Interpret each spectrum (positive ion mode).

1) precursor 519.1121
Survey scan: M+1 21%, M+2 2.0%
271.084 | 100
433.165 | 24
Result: Best ion formula, uncertain: C24H23O13+. This scan alone may not settle the call. Retention time: 50.1 min. CE 35.

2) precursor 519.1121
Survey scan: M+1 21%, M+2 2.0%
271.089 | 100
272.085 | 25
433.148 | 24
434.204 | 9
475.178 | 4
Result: Best ion formula, uncertain: C24H23O13+. This scan alone may not settle the call. Some main peaks are unassigned, so the spectrum may be mixed. Retention time: 50.1 min. CE 35.

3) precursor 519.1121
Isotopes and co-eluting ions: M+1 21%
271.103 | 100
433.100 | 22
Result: Best ion formula, uncertain: C24H23O13+. This scan alone may not settle the call. Retention time: 50.2 min. CE 35.

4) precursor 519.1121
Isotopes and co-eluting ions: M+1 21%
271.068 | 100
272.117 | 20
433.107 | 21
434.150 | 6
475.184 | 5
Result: Best ion formula, uncertain: C24H23O13+. This scan alone may not settle the call. Retention time: 50.2 min. CE 35.

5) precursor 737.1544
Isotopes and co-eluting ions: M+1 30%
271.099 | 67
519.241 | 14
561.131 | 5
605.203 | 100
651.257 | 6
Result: Candidate ion formulas, none certain: C24H39N2O20P2+ (score 0.09, explains 84%). Retention time: 50.2 min. CE 35.

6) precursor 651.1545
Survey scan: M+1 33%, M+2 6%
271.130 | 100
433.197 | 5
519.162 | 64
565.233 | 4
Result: Candidate ion formulas, none certain: C23H32N4O16P+ (score 0.15, explains 83%). Retention time: 50.2 min. CE 35.

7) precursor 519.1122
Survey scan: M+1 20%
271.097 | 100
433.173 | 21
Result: Best ion formula, uncertain: C24H23O13+. This scan alone may not settle the call. Retention time: 50.2 min. CE 35.
Candidates, with the chance of each: 0.07 Pelargonidin 3-O-(6-O-malonyl-glucoside), O=C(O)CC(=O)OCC1OC(Oc2cc3c(O)cc(O)cc3[o+]c2-c2ccc(O)cc2)C(O)C(O)C1O as [M]+; 0.03 Malonylgenistin, O=C(O)CC(=O)OCC1OC(Oc2cc(O)c3c(=O)c(-c4ccc(O)cc4)coc3c2)C(O)C(O)C1O as [M+H]+; 0.90 not listed

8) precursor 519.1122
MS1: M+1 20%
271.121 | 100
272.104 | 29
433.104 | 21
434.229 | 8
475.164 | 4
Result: Best ion formula, uncertain: C24H23O13+. This scan alone may not settle the call. Some main peaks are unassigned, so the spectrum may be mixed. Retention time: 50.2 min. CE 35.

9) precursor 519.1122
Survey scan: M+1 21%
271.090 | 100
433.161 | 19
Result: Best ion formula, uncertain: C24H23O13+. This scan alone may not settle the call. Some main peaks are unassigned, so the spectrum may be mixed. Retention time: 50.2 min. CE 35.

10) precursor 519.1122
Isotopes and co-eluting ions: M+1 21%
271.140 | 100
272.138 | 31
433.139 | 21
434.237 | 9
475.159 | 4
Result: Best ion formula, uncertain: C24H23O13+. This scan alone may not settle the call. Retention time: 50.2 min. CE 35.

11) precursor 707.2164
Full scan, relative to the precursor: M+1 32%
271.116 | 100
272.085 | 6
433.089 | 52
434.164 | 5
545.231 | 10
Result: Candidate ion formulas, none certain: C27H40N4O16P+ (score 0.12, explains 100%). Retention time: 50.2 min. CE 35.

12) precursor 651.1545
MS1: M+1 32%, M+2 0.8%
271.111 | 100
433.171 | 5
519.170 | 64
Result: Candidate ion formulas, none certain: C27H32NaO17+ (score 0.37, explains 85%). Retention time: 50.3 min. CE 35.

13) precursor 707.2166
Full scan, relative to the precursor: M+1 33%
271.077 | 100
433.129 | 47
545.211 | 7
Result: Candidate ion formulas, none certain: C27H40N4O16P+ (score 0.15, explains 95%). Retention time: 50.3 min. CE 35.

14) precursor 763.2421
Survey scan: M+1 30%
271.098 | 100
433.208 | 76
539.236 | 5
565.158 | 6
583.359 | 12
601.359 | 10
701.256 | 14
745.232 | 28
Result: Precursor loses H2O to 745.232. Best ion formula, uncertain: C34H44NaO18+. This scan alone may not settle the call. Retention time: 50.3 min. CE 35.

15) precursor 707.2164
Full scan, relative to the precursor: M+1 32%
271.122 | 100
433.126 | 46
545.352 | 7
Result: Candidate ion formulas, none certain: C32H36N4NaO13+ (score 0.08, explains 83%). Retention time: 50.3 min. CE 35.

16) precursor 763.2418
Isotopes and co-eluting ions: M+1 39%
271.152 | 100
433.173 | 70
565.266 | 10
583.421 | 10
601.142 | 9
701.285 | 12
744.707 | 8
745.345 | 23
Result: Best ion formula, uncertain: C34H44NaO18+. This scan alone may not settle the call. Retention time: 50.4 min. CE 35.

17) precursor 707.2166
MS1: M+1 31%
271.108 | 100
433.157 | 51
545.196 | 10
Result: Candidate ion formulas, none certain: C27H40N4O16P+ (score 0.17, explains 89%). Retention time: 50.4 min. CE 35.

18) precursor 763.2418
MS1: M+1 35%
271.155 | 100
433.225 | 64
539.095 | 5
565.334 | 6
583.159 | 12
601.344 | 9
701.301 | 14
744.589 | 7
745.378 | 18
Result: Best ion formula, uncertain: C34H44NaO18+. This scan alone may not settle the call. Retention time: 50.4 min. CE 35.

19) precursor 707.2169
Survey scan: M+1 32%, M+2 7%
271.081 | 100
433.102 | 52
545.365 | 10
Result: Candidate ion formulas, none certain: C27H40N4O16P+ (score 0.09, explains 85%). Retention time: 50.4 min. CE 35.

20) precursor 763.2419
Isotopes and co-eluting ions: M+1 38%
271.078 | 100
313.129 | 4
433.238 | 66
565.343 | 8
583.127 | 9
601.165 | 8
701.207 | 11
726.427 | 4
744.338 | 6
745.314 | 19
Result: Best ion formula, uncertain: C34H44NaO18+. This scan alone may not settle the call. Retention time: 50.4 min. CE 35.

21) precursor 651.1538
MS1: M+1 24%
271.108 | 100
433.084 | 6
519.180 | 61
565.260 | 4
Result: Candidate ion formulas, none certain: C23H32N4O16P+ (score 0.18, explains 84%). Retention time: 51.5 min. CE 35.

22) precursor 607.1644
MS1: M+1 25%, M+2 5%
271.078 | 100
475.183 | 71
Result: Candidate ion formulas, none certain: C22H32N4O14P+ (score 0.11, explains 95%). Retention time: 51.7 min. CE 35.

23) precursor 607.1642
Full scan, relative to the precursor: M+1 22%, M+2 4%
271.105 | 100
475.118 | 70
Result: Candidate ion formulas, none certain: C22H32N4O14P+ (score 0.13, explains 100%). Retention time: 51.7 min. CE 35.

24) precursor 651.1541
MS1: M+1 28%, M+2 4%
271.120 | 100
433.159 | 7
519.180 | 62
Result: Candidate ion formulas, none certain: C23H32N4O16P+ (score 0.12, explains 79%). Retention time: 51.8 min. CE 35.

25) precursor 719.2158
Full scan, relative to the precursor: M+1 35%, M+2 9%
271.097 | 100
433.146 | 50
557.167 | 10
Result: Candidate ion formulas, none certain: C32H40NaO17+ (score 0.82, explains 89%). If right, neutral C32H40O17, [M+Na]+. Retention time: 51.8 min. CE 35.

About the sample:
Listed for the study as a whole: Petroselinum crispum, blank sample
MS platform: LTQ-FT (Thermo Fisher Scientific)
Run details: organism: Petroselinum crispum; tissue: root; treatment: cultivation shelf grown, 34S labeled; cultivar: Paramount
Data set: LC-MS analysis of parsley
